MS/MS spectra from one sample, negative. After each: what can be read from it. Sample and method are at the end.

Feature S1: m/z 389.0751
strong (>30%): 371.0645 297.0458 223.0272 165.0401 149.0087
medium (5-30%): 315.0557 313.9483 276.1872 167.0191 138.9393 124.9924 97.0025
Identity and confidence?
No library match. Ranked ion formulas (unconfirmed): C17H17N4O3S2- (score 0.25, explains 90%). Mass differences fit H2O to 371.0645. tR 114 s. CE 35.

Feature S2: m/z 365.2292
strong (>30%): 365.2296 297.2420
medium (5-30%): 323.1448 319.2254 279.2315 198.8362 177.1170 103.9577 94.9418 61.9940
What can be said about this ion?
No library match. Ranked ion formulas (unconfirmed): C21H33O5- (score 0.18, explains 52%). Mass differences fit CH2O2 to 319.2254. tR 116 s. CE 35.

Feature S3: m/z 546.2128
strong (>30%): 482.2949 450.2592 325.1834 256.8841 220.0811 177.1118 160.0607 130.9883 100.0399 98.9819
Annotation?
Likely Glucosaminide, NC1C(OC2C(CO)OC(OC3C(CO)OC(O)C(N)C3O)C(N)C2O)OC(CO)C(O)C1O (C18H35N3O13, [M+HCOO]-). tR 116 s. CE 35.
Assigned peaks: 325.1834: C14H29O8-; 220.0811: C8H14NO6-; 177.1118: C8H17O4-; 160.0607: C6H10NO4-; 100.0399: C4H6NO2-
Chance of each structure for C18H35N3O13 [M+HCOO]-: 71% Glucosaminide, NC1C(OC2C(CO)OC(OC3C(CO)OC(O)C(N)C3O)C(N)C2O)OC(CO)C(O)C1O; 29% none of these

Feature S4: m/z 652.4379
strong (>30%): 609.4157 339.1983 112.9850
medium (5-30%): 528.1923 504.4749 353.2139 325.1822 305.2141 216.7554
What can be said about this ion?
The ion is C32H58N7O7-. Another ion of the same compound would help confirm this. tR 119 s. CE 35.

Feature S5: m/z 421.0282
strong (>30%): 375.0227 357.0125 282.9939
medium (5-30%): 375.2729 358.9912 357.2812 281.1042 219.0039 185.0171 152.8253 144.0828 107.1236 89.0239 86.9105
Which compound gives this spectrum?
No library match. No formula scored well. Mass differences fit CH2O2 to 375.0227, CH2O2 + H2O to 357.0125. The spectrum may be mixed. tR 117 s. CE 35.

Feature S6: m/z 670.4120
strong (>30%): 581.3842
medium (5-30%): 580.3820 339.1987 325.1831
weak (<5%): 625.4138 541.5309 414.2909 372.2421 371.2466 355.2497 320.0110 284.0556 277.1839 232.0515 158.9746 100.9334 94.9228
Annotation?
The ion is C31H56N7O9-. This scan alone may not settle the call. tR 115 s. CE 35.
Assigned peaks: 580.3820: C28H50N7O6- (loss of C3H6O3)

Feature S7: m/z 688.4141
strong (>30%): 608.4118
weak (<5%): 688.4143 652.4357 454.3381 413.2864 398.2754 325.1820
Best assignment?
C32H59ClN7O7-; most likely C32H59N7O7 as [M+Cl]-. No structure assigned. Likely class: Carboxylic acids and derivatives. tR 115 s. CE 35.
Assigned peaks: 688.4143: precursor; 652.4357: C32H58N7O7- (loss of HCl)

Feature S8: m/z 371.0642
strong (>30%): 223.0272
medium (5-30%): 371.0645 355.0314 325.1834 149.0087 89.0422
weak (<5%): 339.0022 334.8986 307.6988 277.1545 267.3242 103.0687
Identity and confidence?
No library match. Ranked ion formulas (unconfirmed): C16H19O6S2- (score 0.11, explains 59%); C13H15N4O7S- (score 0.08, explains 59%). tR 116 s. CE 35.

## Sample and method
Source: Homo sapiens
Mass spectrometer: Obitrap ID-X Tribrid
Time: 790 days post-mortem
Material: tibial bone
Decomposition stage: Skeletonised
Clinical group: deceased body donor
Method: HILIC, negative ESI, metabolomics
Data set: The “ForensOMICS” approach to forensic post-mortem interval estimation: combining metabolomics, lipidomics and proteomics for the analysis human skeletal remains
